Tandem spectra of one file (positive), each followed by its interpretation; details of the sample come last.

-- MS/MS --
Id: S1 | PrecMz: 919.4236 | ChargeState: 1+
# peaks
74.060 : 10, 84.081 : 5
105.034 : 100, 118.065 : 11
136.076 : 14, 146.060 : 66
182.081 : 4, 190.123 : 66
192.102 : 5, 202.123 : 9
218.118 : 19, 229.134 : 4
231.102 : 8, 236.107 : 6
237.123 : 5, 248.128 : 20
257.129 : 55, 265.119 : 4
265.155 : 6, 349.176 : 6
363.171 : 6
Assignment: Fragments with one fitting formula: 136.076 C8H10NO+, 118.065 C8H8N+, 84.081 C5H10N+, 74.060 C3H8NO+. Eluted at 324 s.

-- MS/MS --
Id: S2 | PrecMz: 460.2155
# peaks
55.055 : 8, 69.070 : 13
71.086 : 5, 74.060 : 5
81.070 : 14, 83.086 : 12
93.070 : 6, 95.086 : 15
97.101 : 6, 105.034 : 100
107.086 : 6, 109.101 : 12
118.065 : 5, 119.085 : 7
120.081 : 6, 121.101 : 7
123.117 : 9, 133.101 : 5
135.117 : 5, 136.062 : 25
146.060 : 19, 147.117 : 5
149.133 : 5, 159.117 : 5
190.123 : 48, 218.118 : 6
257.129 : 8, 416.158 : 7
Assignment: Fragments with one fitting formula: 159.117 C12H15+, 149.133 C11H17+, 136.062 C5H6N5+, 123.117 C9H15+, 120.081 C8H10N+, 119.085 C9H11+, 118.065 C8H8N+, 109.101 C8H13+, 107.086 C8H11+, 97.101 C7H13+, 95.086 C7H11+, 93.070 C7H9+, 83.086 C6H11+, 81.070 C6H9+, 74.060 C3H8NO+, 71.086 C5H11+, 69.070 C5H9+. Ranked ion formulas (unconfirmed): C28H31ClN3O+ (86% of fragment height). Eluted at 326 s.

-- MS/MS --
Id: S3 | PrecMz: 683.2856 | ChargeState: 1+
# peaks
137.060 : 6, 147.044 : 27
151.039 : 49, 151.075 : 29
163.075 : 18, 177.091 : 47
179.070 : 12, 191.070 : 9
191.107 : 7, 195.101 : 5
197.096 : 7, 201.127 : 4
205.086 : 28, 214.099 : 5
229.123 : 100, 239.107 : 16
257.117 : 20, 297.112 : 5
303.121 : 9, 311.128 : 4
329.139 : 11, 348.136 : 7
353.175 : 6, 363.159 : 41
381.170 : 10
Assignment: Tentative composition C40H43O10+. Another ion of the same compound would help confirm this. Estimated probability 0.76. Eluted at 329 s.
Fragment ions: 381.170: C23H25O5+ | 363.159: C23H23O4+ | 353.175: C22H25O4+ | 329.139: C19H21O5+ | 311.128: C19H19O4+ | 297.112: C18H17O4+ | 257.117: C16H17O3+ | 239.107: C16H15O2+ | 229.123: C15H17O2+ | 205.086: C12H13O3+ | 201.127: C14H17O+ | 197.096: C14H13O+ | 195.101: C11H15O3+ | 191.107: C12H15O2+ | 191.070: C11H11O3+ | 179.070: C10H11O3+ | 177.091: C11H13O2+ | 163.075: C10H11O2+ | 151.075: C9H11O2+ | 151.039: C8H7O3+ | 147.044: C9H7O2+ | 137.060: C8H9O2+

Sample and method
Source given for the study: environmental samples
Acquired on: Q Exactive
Study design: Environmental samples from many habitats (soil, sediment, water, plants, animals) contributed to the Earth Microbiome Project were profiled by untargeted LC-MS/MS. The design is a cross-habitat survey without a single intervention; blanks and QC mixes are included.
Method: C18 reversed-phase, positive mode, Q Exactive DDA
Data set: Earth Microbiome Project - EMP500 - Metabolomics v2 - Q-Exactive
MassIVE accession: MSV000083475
